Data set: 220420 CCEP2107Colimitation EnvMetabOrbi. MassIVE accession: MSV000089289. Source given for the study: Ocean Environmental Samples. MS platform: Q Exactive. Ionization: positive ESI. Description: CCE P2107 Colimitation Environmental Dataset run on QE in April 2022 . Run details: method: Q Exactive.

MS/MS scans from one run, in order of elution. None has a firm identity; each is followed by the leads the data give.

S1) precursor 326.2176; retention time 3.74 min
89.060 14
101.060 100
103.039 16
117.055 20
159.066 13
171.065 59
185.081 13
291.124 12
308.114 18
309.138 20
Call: Ion formula probably C14H32NO7+.
Annotated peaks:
  89.060: C4H9O2+
  101.060: C5H9O2+
  103.039: C4H7O3+
  117.055: C5H9O3+
  159.066: C7H11O4+
  171.065: C8H11O4+

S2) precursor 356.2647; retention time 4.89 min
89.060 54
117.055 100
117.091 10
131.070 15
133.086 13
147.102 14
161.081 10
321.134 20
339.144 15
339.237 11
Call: Likely formula C16H34O7 ([M+NH4]+, ion C16H38NO7+). Likely class: Organooxygen compounds.
Annotated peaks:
  89.060: C4H9O2+
  117.055: C5H9O3+
  117.091: C6H13O2+
  131.070: C6H11O3+
  133.086: C6H13O3+
  147.102: C7H15O3+
  161.081: C7H13O4+
  339.237: C16H35O7+ (loss of NH3)
Possible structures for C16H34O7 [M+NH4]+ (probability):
  OCCCOCCCOCCCOCCCOCCOCCO (in silico), p=0.08
  CC(O)COC(C)COC(C)COC(C)COCCOCCO, p=0.06
  other, p=0.86

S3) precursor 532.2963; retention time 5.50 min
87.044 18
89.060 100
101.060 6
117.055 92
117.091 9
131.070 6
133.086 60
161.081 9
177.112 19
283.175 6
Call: [M+NH4]+ of C22H42O13; a weak lead is COC(=O)COCCOCCOCCOCCOCCOCCOCCOCCOCC(=O)OC or something close to it. Likely class: Carboxylic acids and derivatives.
Annotated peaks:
  87.044: C4H7O2+
  89.060: C4H9O2+
  101.060: C5H9O2+
  117.055: C5H9O3+
  117.091: C6H13O2+
  131.070: C6H11O3+
  133.086: C6H13O3+
  161.081: C7H13O4+
  177.112: C8H17O4+
  283.175: C12H27O7+
Possible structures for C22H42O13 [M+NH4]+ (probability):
  COC(=O)COCCOCCOCCOCCOCCOCCOCCOCCOCC(=O)OC, p=0.42
  O=C(O)CCOCCOCCOCCOCCOCCOCCOCCOCCOCCC(=O)O, p=0.26
  other, p=0.32

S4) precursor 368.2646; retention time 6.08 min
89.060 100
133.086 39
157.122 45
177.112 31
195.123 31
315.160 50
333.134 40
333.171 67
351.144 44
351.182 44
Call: Likely formula C17H34O7 ([M+NH4]+, ion C17H38NO7+). Likely class: Organooxygen compounds. A better scan would help confirm this.
Annotated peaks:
  89.060: C4H9O2+
  133.086: C6H13O3+
  157.122: C9H17O2+
  177.112: C8H17O4+
  195.123: C8H19O5+

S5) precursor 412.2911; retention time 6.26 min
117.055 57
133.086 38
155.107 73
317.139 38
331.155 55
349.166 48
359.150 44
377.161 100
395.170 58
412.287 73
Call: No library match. No formula scored well. Small ions: 155.107 C9H15O2+, 133.086 C6H13O3+, 117.055 C5H9O3+. Possible markers: 133.086 (polyethylene glycol unit).

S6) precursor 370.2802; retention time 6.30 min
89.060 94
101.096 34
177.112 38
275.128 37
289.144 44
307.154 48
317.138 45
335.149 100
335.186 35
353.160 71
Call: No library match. No formula scored well. Small ions: 101.096 C6H13O+, 89.060 C4H9O2+. Possible markers: 89.060 (polyethylene glycol unit).

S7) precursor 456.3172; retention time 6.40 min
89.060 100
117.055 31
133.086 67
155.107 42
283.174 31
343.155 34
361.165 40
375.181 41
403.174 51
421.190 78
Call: The ion is C21H46NO9+. A better scan would help confirm this. Much of the strong signal is not assigned to this ion.

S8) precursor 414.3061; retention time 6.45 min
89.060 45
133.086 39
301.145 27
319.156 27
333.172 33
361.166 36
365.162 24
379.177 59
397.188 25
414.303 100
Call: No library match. No formula scored well. Small ions: 133.086 C6H13O3+, 89.060 C4H9O2+. Possible markers: 133.086 (polyethylene glycol unit), 89.060 (polyethylene glycol unit).
